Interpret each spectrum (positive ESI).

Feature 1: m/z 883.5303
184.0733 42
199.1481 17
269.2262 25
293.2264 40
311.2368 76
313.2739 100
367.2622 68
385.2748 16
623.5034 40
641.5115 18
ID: Unassigned. Observed at 41.5 min.

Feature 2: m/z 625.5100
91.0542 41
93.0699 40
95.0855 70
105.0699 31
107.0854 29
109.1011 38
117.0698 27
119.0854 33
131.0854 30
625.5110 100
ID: Small ions: 131.0854 C10H11+, 119.0854 C9H11+, 117.0698 C9H9+, 109.1011 C8H13+, 107.0854 C8H11+, 105.0699 C8H9+, 95.0855 C7H11+, 93.0699 C7H9+, 91.0542 C7H7+. Observed at 41.7 min.

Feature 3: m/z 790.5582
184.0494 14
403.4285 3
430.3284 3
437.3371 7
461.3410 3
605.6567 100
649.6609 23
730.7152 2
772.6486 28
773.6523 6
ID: Tentative composition C42H81NO10P+. Some main peaks are unassigned, so the spectrum may be mixed. Observed at 41.9 min.

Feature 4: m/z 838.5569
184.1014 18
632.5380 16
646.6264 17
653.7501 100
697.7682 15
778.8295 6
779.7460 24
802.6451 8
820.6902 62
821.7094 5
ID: Tentative composition C46H81NO10P+. Some main peaks are unassigned, so the spectrum may be mixed. Observed at 41.9 min.

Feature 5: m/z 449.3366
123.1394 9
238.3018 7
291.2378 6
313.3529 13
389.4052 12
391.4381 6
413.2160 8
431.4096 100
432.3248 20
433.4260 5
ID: Tentative composition C26H45N2O4+. A better scan would help confirm this. Observed at 42.0 min.

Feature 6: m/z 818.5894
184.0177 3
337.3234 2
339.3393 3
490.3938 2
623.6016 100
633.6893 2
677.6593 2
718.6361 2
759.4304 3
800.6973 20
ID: Probably PC 36:2;O2, C44H84NO10P, as [M+H]+. A better scan would help confirm this. Observed at 42.3 min.

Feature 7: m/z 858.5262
91.0543 9 C7H7+
105.0699 7 C8H9+
119.0856 10 C9H11+
133.1012 6 C10H13+
184.0730 100 C5H15NO4P+
203.1787 7 C15H23+
207.9977 11
283.0193 10 C8H12O9P+
387.2890 14 C25H39O3+
673.5167 23
ID: Ion C48H77NO10P+, likely [M+H]+ of C48H76NO10P; structure open. Observed at 42.3 min.

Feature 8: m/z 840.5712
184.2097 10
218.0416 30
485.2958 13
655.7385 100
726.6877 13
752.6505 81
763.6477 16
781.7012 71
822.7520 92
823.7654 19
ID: Tentative composition C46H83NO10P+. A better scan would help confirm this. Some main peaks are unassigned, so the spectrum may be mixed. Observed at 42.7 min.

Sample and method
Organism or sample type: Mus musculus; MERS coronavirus
Mass spectrometer: LTQ Orbitrap Velos
Dose: 5x10^6 pfu
Treatment: icMERS-CoV MA1 infection, 5x10^6 pfu
Time: day 4
Material: lung
Strain: C57BL/6J-hDPP4
Method: lipidomics LC-MS/MS positive mode, LTQ Orbitrap Velos, HSS T3
Study: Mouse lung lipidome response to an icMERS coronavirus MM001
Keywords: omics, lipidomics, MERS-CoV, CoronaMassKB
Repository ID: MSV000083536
